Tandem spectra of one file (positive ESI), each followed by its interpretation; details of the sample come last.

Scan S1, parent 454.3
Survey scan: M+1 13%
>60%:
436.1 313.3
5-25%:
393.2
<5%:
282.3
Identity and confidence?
Ion formula probably C21H45NO7P+. A better scan would help confirm this. RT 2401 s. Collision energy 35.

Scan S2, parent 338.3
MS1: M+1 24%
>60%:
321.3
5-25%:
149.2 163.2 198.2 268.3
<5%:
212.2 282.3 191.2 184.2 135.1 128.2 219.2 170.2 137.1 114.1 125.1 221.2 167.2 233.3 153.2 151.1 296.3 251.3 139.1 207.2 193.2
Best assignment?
Ion formula C22H44NO+; adduct and structure open. A better scan would help confirm this. RT 2426 s. Collision energy 35.

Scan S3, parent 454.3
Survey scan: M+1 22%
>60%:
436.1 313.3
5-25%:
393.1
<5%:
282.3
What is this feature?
Ion formula probably C21H45NO7P+. A better scan would help confirm this. RT 2391 s. Collision energy 35.

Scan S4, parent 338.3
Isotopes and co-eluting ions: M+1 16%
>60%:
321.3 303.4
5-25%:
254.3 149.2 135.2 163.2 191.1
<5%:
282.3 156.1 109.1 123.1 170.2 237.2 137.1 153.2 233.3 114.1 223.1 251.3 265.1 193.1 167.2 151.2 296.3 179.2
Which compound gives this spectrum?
Ion formula C22H44NO+; adduct and structure open. A better scan would help confirm this. RT 2429 s. Collision energy 35.

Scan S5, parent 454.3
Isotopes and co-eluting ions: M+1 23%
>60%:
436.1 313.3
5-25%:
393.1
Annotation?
Ion formula probably C21H45NO7P+. A better scan would help confirm this. RT 2403 s. Collision energy 35.

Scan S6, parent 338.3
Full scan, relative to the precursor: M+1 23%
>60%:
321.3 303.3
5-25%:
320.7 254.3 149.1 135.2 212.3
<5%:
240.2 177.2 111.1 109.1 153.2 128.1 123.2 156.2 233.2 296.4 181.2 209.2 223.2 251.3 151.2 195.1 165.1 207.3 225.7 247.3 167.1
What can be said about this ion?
Ion formula C22H44NO+; adduct and structure open. A better scan would help confirm this. RT 2408 s. Collision energy 35.

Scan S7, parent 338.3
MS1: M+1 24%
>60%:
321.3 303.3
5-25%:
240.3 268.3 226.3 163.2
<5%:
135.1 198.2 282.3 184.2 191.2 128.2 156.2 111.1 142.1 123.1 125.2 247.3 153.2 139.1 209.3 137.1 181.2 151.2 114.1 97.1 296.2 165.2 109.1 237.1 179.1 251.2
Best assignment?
Ion formula C22H44NO+; adduct and structure open. A better scan would help confirm this. RT 2424 s. Collision energy 35.

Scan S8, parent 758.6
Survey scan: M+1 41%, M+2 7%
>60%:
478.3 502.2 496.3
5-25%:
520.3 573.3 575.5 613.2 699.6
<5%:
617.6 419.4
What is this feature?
Ion formula probably C42H81NO8P+. RT 2404 s. Collision energy 35.

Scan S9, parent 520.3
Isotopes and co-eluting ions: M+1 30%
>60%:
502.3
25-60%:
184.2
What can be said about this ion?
Ion formula probably C26H51NO7P+. A better scan would help confirm this. Confidence 0.70. RT 2387 s. Collision energy 35.

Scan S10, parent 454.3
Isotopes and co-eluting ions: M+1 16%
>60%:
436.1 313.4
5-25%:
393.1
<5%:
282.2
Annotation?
Ion formula probably C21H45NO7P+. A better scan would help confirm this. RT 2400 s. Collision energy 35.

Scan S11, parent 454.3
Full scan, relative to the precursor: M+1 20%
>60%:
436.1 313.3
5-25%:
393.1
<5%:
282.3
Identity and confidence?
Ion formula probably C21H45NO7P+. A better scan would help confirm this. RT 2393 s. Collision energy 35.

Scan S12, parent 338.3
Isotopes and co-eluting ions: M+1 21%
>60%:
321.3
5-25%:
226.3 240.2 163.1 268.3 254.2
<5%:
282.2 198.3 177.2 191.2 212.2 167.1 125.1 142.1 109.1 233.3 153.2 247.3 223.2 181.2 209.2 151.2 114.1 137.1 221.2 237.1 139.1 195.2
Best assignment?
Ion formula C22H44NO+; adduct and structure open. A better scan would help confirm this. RT 2427 s. Collision energy 35.

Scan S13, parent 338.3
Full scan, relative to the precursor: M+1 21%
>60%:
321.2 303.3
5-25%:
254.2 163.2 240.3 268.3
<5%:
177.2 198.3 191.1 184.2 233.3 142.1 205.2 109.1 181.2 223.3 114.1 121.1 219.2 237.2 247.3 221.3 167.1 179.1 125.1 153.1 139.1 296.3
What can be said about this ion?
Ion formula C22H44NO+; adduct and structure open. A better scan would help confirm this. RT 2432 s. Collision energy 35.

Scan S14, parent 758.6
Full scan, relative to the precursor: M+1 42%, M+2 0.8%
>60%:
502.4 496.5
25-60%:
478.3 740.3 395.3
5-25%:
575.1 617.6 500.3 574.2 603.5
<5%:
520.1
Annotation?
Ion formula probably C42H81NO8P+. Confidence 0.65. RT 2409 s. Collision energy 35.

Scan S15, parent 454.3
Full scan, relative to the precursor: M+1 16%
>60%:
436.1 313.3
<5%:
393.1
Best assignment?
Ion formula probably C21H45NO7P+. A better scan would help confirm this. RT 2392 s. Collision energy 35.

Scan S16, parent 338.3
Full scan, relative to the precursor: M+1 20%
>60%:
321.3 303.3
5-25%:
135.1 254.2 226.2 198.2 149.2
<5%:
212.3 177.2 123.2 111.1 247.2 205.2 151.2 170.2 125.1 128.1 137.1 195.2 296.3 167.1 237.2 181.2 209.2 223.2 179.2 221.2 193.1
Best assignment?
Ion formula C22H44NO+; adduct and structure open. A better scan would help confirm this. RT 2431 s. Collision energy 35.

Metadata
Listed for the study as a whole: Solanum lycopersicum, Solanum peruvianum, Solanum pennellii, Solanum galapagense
MS platform: LTQ-FT (Thermo Fisher Scientific)
This injection: cultivar: LA3858; tissue: fruit; organism: Solanum peruvianum
Title: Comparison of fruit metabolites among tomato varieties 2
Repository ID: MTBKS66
